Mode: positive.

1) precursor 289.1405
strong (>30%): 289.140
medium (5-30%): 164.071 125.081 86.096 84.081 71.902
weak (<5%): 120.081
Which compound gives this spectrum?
Small ions: 120.081 C8H10N+, 86.096 C5H12N+, 84.081 C5H10N+. Retention 3.0 min.

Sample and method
Species: Mus musculus
Instrument: Q Exactive
Study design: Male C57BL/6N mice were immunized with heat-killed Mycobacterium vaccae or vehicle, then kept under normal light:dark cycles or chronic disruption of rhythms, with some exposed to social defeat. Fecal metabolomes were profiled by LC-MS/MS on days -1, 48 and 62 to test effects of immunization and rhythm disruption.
Material: feces
Method: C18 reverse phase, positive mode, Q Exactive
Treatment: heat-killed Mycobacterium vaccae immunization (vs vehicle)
Strain: C57BL/6N
Latitude and longitude as deposited: 40.10 N, 107.25 W
Setting: chronic disruption of rhythms
Time: day 48
Social defeat: SHC
Data set: ONR Primary - Stool
